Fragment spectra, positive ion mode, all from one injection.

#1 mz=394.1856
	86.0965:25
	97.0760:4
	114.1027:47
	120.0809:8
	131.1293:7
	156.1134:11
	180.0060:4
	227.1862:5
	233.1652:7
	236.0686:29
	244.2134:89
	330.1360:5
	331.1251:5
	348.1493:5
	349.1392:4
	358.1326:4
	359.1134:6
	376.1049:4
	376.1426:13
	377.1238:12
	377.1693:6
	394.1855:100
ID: Low-mass fragments fit 156.1134 C7H14N3O+, 131.1293 C5H15N4+, 120.0809 C8H10N+, 114.1027 C5H12N3+, 86.0965 C5H12N+. Often a marker: 86.0965 (leucine or isoleucine immonium); isomers are possible. Formula: undetermined. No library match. RT = 3.3 min

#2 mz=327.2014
	87.0440:4
	89.0598:100 (C4H9O2+)
	98.9842:13
	133.0860:59 (C6H13O3+ (C8H18O5 lost))
	147.0809:3
	154.0866:4
	161.0966:4
	175.0751:4
	177.1125:10 (C8H17O4+ (C6H14O4 lost))
	189.0902:4
	203.1057:5
	217.1219:4
	245.1175:4
	263.0933:3
	264.1223:5
	273.1125:3
	291.1273:5
	292.1196:7
	309.1077:5
	309.1431:9
	310.1308:15
	327.2011:14 (C14H31O8+ (precursor))
ID: [M+H]+ of C14H30O8; a weak lead is heptaethylene glycol, OCCOCCOCCOCCOCCOCCOCCO or something close to it. RT = 3.3 min.
Structure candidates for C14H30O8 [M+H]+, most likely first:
- 13% heptaethylene glycol, OCCOCCOCCOCCOCCOCCOCCO
- 87% none of these

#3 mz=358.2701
	87.0442:7 (C4H7O2+)
	89.0598:16
	96.0808:7 (C6H10N+)
	103.0390:29 (C4H7O3+)
	114.0914:40 (C6H12NO+)
	132.1020:7 (C6H14NO2+)
	133.0859:12
	147.0652:5 (C6H11O4+)
	209.1648:7 (C12H21N2O+ (C6H15NO3 lost))
	227.1756:14 (C12H23N2O2+ (C6H13NO2 lost))
	228.1596:36 (C12H22NO3+ (C6H14N2O lost))
	245.1862:27 (C12H25N2O3+ (C6H11NO lost))
	277.1070:5
	295.1182:5
	305.1024:5
	322.2493:4 (C18H32N3O2+ (2 H2O lost))
	323.1131:11
	340.2598:9 (C18H34N3O3+ (H2O lost))
	341.1242:7
	341.1798:5
	341.2436:15 (C18H33N2O4+ (NH3 lost))
	358.2701:100 (C18H36N3O4+ (precursor))
ID: Tentatively 6-[6-(6-aminohexanoylamino)hexanoylamino]hexanoic acid, NCCCCCC(=O)NCCCCCC(=O)NCCCCCC(=O)O (C18H35N3O4, [M+H]+). RT = 3.3 min.
Structure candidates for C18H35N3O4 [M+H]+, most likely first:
- 68% 6-[6-(6-aminohexanoylamino)hexanoylamino]hexanoic acid, NCCCCCC(=O)NCCCCCC(=O)NCCCCCC(=O)O
- 32% none of these

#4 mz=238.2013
	87.0442:35 (C4H7O2+ (C7H21NO2 lost))
	88.0476:22
	93.0699:39 (C7H9+ (C4H19NO4 lost))
	95.0853:18 (C7H11+ (C4H17NO4 lost))
	101.0596:18 (C5H9O2+ (C6H19NO2 lost))
	115.0753:61 (C6H11O2+ (C5H17NO2 lost))
	117.0911:100 (C6H13O2+ (C5H15NO2 lost))
	145.0496:18
	150.0910:15
	152.1069:13
	178.0861:19
	192.0649:18
	192.1013:31
	193.1438:87 (C9H21O4+ (C2H7N lost))
	202.1228:12
	203.0722:15
	206.1167:19
	220.0602:13
	220.0964:53
	220.1322:27
	220.1695:14
	221.0542:14
ID: Ion C11H28NO4+, likely [M+NH4]+ of C11H24O4; structure open. This scan alone may not settle the call. RT = 3.3 min

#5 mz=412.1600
	241.1222:20 (C16H17O2+ (C3H9NO7 lost))
	257.1159:14
	267.1025:17 (C17H15O3+ (C2H11NO6 lost))
	269.1176:19 (C17H17O3+ (C2H9NO6 lost))
	285.1123:28 (C17H17O4+ (C2H9NO5 lost))
	303.1226:15 (C17H19O5+ (C2H7NO4 lost))
	313.1076:38 (C18H17O5+ (CH9NO4 lost))
	313.1440:22
	331.0810:15 (C17H15O7+ (C2H11NO2 lost))
	331.1188:54 (C18H19O6+ (CH7NO3 lost))
	331.1549:22
	341.1032:18 (C19H17O6+ (H9NO3 lost))
	341.1404:15
	349.1307:39
	359.1133:58 (C19H19O7+ (2 H2O + NH3 lost))
	359.1506:36
	376.1420:15
	377.0850:16
	377.1249:100
	377.1619:26
	394.1510:21 (C19H24NO8+ (H2O lost))
	395.1338:72 (C19H23O9+ (NH3 lost))
ID: Ion formula C19H26NO9+; adduct and structure open. RT = 3.4 min

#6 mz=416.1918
	243.1019:19
	245.1175:18
	261.1127:18
	271.0974:23 (C16H15O4+ (C3H15NO5 lost))
	273.1122:18 (C16H17O4+ (C3H13NO5 lost))
	275.0924:17
	289.1073:35 (C16H17O5+ (C3H13NO4 lost))
	299.0917:17 (C17H15O5+ (C2H15NO4 lost))
	299.1281:24 (C18H19O4+ (CH11NO5 lost))
	307.1180:23 (C16H19O6+ (C3H11NO3 lost))
	317.1021:52 (C17H17O6+ (C2H13NO3 lost))
	317.1384:36 (C18H21O5+ (CH9NO4 lost))
	335.1128:75 (C17H19O7+ (C2H11NO2 lost))
	335.1498:25 (C18H23O6+ (CH7NO3 lost))
	345.0965:29
	345.1337:34 (C19H21O6+ (H9NO3 lost))
	353.1236:44 (C17H21O8+ (C2H9NO lost))
	363.1070:77
	363.1452:54 (C19H23O7+ (2 H2O + NH3 lost))
	381.1180:100
	381.1562:34
	399.1252:34
ID: Ion C19H30NO9+, likely [M+NH4]+ of C19H26O9; structure open. RT = 3.4 min

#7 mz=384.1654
	215.1067:21 (C14H15O2+ (C4H11NO6 lost))
	239.1072:20 (C16H15O2+ (C2H11NO6 lost))
	257.1176:24 (C16H17O3+ (C2H9NO5 lost))
	275.1283:21 (C16H19O4+ (C2H7NO4 lost))
	285.1123:36 (C17H17O4+ (CH9NO4 lost))
	303.0867:21 (C16H15O6+ (C2H11NO2 lost))
	303.1234:52 (C17H19O5+ (CH7NO3 lost))
	313.1075:24 (C18H17O5+ (H9NO3 lost))
	313.1437:20
	320.1145:20
	321.0981:21 (C16H17O7+ (C2H9NO lost))
	321.1347:42
	331.1181:55 (C18H19O6+ (2 H2O + NH3 lost))
	331.1545:30
	349.0921:39
	349.1297:100
	349.1652:20
	366.1132:29
	366.1590:21
	367.1034:29
	367.1417:76
	384.1628:40 (C18H26NO8+ (precursor))
ID: Ion C18H26NO8+, likely [M+NH4]+ of C18H22O8; structure open. RT = 3.5 min

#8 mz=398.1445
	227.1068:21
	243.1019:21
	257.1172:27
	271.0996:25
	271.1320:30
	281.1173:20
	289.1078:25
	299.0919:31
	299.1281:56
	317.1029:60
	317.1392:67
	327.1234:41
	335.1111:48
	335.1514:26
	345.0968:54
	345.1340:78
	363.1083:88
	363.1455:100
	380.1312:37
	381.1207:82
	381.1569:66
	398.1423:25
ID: Ion formula C18H24NO9+; adduct and structure open. RT = 3.5 min

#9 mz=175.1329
	75.0443:8 (C3H7O2+ (C6H12O lost))
	79.0545:6 (C6H7+ (C3H12O3 lost))
	81.0700:6 (C6H9+ (C3H10O3 lost))
	83.0857:4
	87.0440:5 (C4H7O2+ (C5H12O lost))
	91.0543:6 (C7H7+ (C2H12O3 lost))
	93.0700:4 (C7H9+ (C2H10O3 lost))
	95.0855:4 (C7H11+ (C2H8O3 lost))
	97.0648:26 (C6H9O+ (C3H10O2 lost))
	101.0598:100 (C5H9O2+ (C4H10O lost))
	105.0702:5 (C8H9+ (CH10O3 lost))
	111.0441:4
	111.0805:6 (C7H11O+ (C2H8O2 lost))
	115.0753:21 (C6H11O2+ (C3H8O lost))
	117.0909:14 (C6H13O2+ (C3H6O lost))
	119.0858:7
	129.0703:4
	131.0853:5
	133.1010:7
	147.0804:10
	156.9977:17
	157.1017:5
ID: Ion C9H19O3+, likely [M+H]+ of C9H18O3; structure open. RT = 3.5 min

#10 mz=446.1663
	86.0966:28
	231.1013:25 (C14H15O3+)
	259.0964:22
	273.1127:28 (C16H17O4+ (C3H11NO7 lost))
	301.1072:33 (C17H17O5+ (C2H11NO6 lost))
	303.1225:27 (C17H19O5+ (C2H9NO6 lost))
	319.1180:49 (C17H19O6+ (C2H9NO5 lost))
	329.1022:26 (C18H17O6+ (CH11NO5 lost))
	329.1390:33
	333.0963:24 (C17H17O7+ (C2H11NO4 lost))
	337.1287:27 (C17H21O7+ (C2H7NO4 lost))
	347.1128:72 (C18H19O7+ (CH9NO4 lost))
	347.1500:27
	365.0853:23
	365.1231:86 (C18H21O8+ (CH7NO3 lost))
	375.1049:48
	375.1473:39
	383.1343:49 (C18H23O9+ (CH5NO2 lost))
	393.1156:90
	393.1563:38
	411.1266:100
	429.1378:25
ID: Ion formula C19H28NO11+; adduct and structure open. RT = 3.5 min

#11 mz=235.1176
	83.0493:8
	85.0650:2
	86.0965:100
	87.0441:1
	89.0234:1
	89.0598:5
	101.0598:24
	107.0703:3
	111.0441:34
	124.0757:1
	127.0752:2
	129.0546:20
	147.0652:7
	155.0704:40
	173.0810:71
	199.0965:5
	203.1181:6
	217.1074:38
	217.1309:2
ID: Neutral losses: H2O to 217.1074. Low-mass fragments fit 173.0810 C8H13O4+, 147.0652 C6H11O4+, 129.0546 C6H9O3+, 101.0598 C5H9O2+, 86.0965 C5H12N+, 83.0493 C5H7O+. Often a marker: 86.0965 (leucine or isoleucine immonium); isomers are possible. Formula: undetermined. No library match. RT = 3.6 min

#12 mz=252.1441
	83.0494:5 (C5H7O+ (C5H15NO5 lost))
	85.0650:2
	89.0598:5 (C4H9O2+ (C6H13NO4 lost))
	101.0598:18 (C5H9O2+ (C5H13NO4 lost))
	107.0703:4 (C4H11O3+ (C6H11NO3 lost))
	111.0441:29 (C6H7O2+ (C4H15NO4 lost))
	127.0755:1
	129.0547:18 (C6H9O3+ (C4H13NO3 lost))
	147.0652:8 (C6H11O4+ (C4H11NO2 lost))
	155.0704:32 (C8H11O3+ (C2H11NO3 lost))
	173.0810:82 (C8H13O4+ (C2H9NO2 lost))
	199.0966:7 (C10H15O4+ (2 H2O + NH3 lost))
	206.1174:2
	217.1073:100 (C10H17O5+ (H2O + NH3 lost))
	234.0752:2
	234.1112:3
	235.1176:3
ID: Tentatively 6-[2-(2-hydroxyethoxy)ethoxy]-6-oxohexanoic acid, O=C(O)CCCCC(=O)OCCOCCO (C10H18O6, [M+NH4]+). RT = 3.6 min.
Structure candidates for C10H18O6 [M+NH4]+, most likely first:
- 64% 6-[2-(2-hydroxyethoxy)ethoxy]-6-oxohexanoic acid, O=C(O)CCCCC(=O)OCCOCCO
- 15% bis(2-hydroxyethyl) hexanedioate, O=C(CCCCC(=O)OCCO)OCCO
- 21% none of these

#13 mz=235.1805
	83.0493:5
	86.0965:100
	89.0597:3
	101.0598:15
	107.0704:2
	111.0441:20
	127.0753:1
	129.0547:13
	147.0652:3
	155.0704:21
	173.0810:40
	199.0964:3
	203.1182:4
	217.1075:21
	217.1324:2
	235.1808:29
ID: Ion C14H23N2O+, likely [M+H]+ of C14H22N2O; structure open. Much of the strong signal is not assigned to this ion. RT = 3.6 min

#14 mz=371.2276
	87.0443:4 (C4H7O2+)
	89.0598:100 (C4H9O2+)
	133.0860:57 (C6H13O3+)
	177.1122:12 (C8H17O4+ (C8H18O5 lost))
	189.0914:2
	201.0917:2
	203.1065:2
	215.1077:2
	261.1125:2
	289.1078:3
	290.1073:2
	308.1160:2
	317.1024:2
	318.1075:2
	318.1406:2
	335.1104:2
	336.1137:5
	336.1473:4
	353.1215:2
	354.1187:5
	354.1664:3
	371.2283:3 (C16H35O9+ (precursor))
ID: Tentatively Octaethylene glycol, OCCOCCOCCOCCOCCOCCOCCOCCO (C16H34O9, [M+H]+). RT = 3.6 min.
Structure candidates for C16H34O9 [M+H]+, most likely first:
- 65% Octaethylene glycol, OCCOCCOCCOCCOCCOCCOCCOCCO
- 35% none of these

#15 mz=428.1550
	227.1065:21 (C15H15O2+)
	257.1182:21 (C16H17O3+ (C3H9NO7 lost))
	273.1133:23
	283.0984:21
	283.1339:24 (C18H19O3+ (CH7NO7 lost))
	285.1133:23
	301.1083:35
	301.1443:22 (C18H21O4+ (CH5NO6 lost))
	311.1292:25
	319.1194:28
	329.1030:43 (C18H17O6+ (CH9NO4 lost))
	329.1398:45
	347.1135:63 (C18H19O7+ (CH7NO3 lost))
	347.1505:45
	357.1350:42
	365.1223:50 (C18H21O8+ (CH5NO2 lost))
	375.1078:61 (C19H19O8+ (2 H2O + NH3 lost))
	375.1458:69
	393.1190:100 (C19H21O9+ (H2O + NH3 lost))
	393.1574:70
	411.1230:45
	411.1811:26
ID: Ion C19H26NO10+, likely [M+NH4]+ of C19H22O10; structure open. RT = 3.7 min

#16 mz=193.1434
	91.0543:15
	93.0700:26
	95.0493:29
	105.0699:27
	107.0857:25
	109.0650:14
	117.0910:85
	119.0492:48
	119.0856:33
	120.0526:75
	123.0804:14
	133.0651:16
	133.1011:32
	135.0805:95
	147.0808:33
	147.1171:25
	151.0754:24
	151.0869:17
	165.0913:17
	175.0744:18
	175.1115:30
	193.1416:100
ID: Low-mass fragments fit 117.0910 C6H13O2+. Formula: undetermined. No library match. RT = 3.7 min

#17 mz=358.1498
	89.0598:75 (C4H9O2+)
	133.0860:49 (C6H13O3+)
	189.0914:13 (C12H13O2+ (C4H11NO6 lost))
	203.1069:13 (C13H15O2+ (C3H9NO6 lost))
	217.0864:13 (C13H13O3+ (C3H11NO5 lost))
	231.1024:19 (C14H15O3+ (C2H9NO5 lost))
	233.1177:14 (C14H17O3+ (C2H7NO5 lost))
	249.1121:13 (C14H17O4+ (C2H7NO4 lost))
	259.0979:16
	259.1327:19
	277.1073:41 (C15H17O5+ (CH7NO3 lost))
	277.1436:24
	278.1753:100
	287.1278:17
	295.1178:29 (C15H19O6+ (CH5NO2 lost))
	305.1025:39 (C16H17O6+ (2 H2O + NH3 lost))
	305.1388:35
	323.1130:72 (C16H19O7+ (H2O + NH3 lost))
	323.1491:39
	341.1245:50
	341.1594:15
	341.2176:12
ID: Ion C16H24NO8+, likely [M+NH4]+ of C16H20O8; structure open. RT = 3.7 min

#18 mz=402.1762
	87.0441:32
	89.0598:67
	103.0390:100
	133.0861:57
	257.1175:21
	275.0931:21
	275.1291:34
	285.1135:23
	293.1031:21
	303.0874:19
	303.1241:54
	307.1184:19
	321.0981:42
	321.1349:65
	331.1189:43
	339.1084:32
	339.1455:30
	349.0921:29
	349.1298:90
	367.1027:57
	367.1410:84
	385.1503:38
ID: Ion C18H28NO9+, likely [M+NH4]+ of C18H24O9; structure open. RT = 3.8 min

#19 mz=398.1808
	253.1224:19 (C17H17O2+ (C2H11NO6 lost))
	257.1172:20 (C16H17O3+ (C3H11NO5 lost))
	271.1005:21
	271.1321:28 (C17H19O3+ (C2H9NO5 lost))
	273.1127:19 (C16H17O4+ (C3H11NO4 lost))
	289.1074:22 (C16H17O5+ (C3H11NO3 lost))
	299.0917:22 (C17H15O5+ (C2H13NO3 lost))
	299.1283:41 (C18H19O4+ (CH9NO4 lost))
	317.1026:46 (C17H17O6+ (C2H11NO2 lost))
	317.1393:64 (C18H21O5+ (CH7NO3 lost))
	327.1230:35 (C19H19O5+ (H9NO3 lost))
	335.1130:40 (C17H19O7+ (C2H9NO lost))
	335.1507:30
	345.0971:33
	345.1339:70 (C19H21O6+ (2 H2O + NH3 lost))
	345.1707:21
	363.1075:71
	363.1453:100
	380.1302:25
	381.1184:57
	381.1561:64
	398.1866:32
ID: Ion C19H28NO8+, likely [M+NH4]+ of C19H24O8; structure open. RT = 3.8 min

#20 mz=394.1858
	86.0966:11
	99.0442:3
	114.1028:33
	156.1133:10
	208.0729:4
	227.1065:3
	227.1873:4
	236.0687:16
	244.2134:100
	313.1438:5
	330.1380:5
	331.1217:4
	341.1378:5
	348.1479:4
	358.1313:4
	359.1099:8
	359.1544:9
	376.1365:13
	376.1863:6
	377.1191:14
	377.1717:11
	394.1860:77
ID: Tentative composition C20H28NO7+. Another ion of the same compound would help confirm this. RT = 3.8 min

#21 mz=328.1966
	87.0441:4 (C4H7O2+)
	89.0598:31 (C4H9O2+)
	103.0390:5 (C4H7O3+)
	103.0754:6 (C5H11O2+)
	117.0547:100 (C5H9O3+)
	119.0858:4
	133.0860:20 (C6H13O3+ (C7H17NO5 lost))
	161.0809:8 (C7H13O4+ (C6H17NO4 lost))
	177.1122:8 (C8H17O4+ (C5H13NO4 lost))
	187.1123:4
	229.1220:5
	247.0967:7
	247.1332:6
	265.1062:7
	275.0918:5
	275.1278:10
	293.1024:14
	293.1386:14
	310.1289:6
	311.1175:12
	311.1698:15 (C13H27O8+ (NH3 lost))
	328.1940:11 (C13H30NO8+ (precursor))
ID: [M+NH4]+ of C13H26O8; a weak lead is COC(=O)COCCOCCOCCOCCOCCO or something close to it. RT = 3.8 min.
Structure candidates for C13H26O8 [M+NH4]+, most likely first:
- 24% COC(=O)COCCOCCOCCOCCOCCO
- 76% none of these

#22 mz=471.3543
	96.0808:5 (C6H10N+)
	100.1121:7 (C6H14N+)
	113.1074:2 (C6H13N2+)
	114.0914:20 (C6H12NO+)
	132.1019:2 (C6H14NO2+)
	182.1540:1 (C11H20NO+)
	209.1650:11 (C12H21N2O+)
	210.1489:6 (C12H20NO2+)
	226.1918:2 (C12H24N3O+)
	227.1756:10 (C12H23N2O2+)
	228.1597:16 (C12H22NO3+)
	245.1862:9 (C12H25N2O3+)
	322.2490:5 (C18H32N3O2+ (C6H15NO3 lost))
	337.2128:1
	340.2595:5 (C18H34N3O3+ (C6H13NO2 lost))
	341.2439:7 (C18H33N2O4+ (C6H14N2O lost))
	358.2703:13 (C18H36N3O4+ (C6H11NO lost))
	435.3333:1 (C24H43N4O3+ (2 H2O lost))
	436.1193:1
	453.3438:8 (C24H45N4O4+ (H2O lost))
	454.3275:3 (C24H44N3O5+ (NH3 lost))
	471.3545:100 (C24H47N4O5+ (precursor))
ID: Tentatively NCCCCCC(=O)NCCCCCC(=O)NCCCCCC(=O)NCCCCCC(=O)O (C24H46N4O5, [M+H]+). Class: Fatty Acyls. RT = 3.9 min.
Structure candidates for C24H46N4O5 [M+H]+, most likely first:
- 59% NCCCCCC(=O)NCCCCCC(=O)NCCCCCC(=O)NCCCCCC(=O)O
- 41% none of these

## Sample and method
Source given for the study: environmental samples
MS platform: Q Exactive
Study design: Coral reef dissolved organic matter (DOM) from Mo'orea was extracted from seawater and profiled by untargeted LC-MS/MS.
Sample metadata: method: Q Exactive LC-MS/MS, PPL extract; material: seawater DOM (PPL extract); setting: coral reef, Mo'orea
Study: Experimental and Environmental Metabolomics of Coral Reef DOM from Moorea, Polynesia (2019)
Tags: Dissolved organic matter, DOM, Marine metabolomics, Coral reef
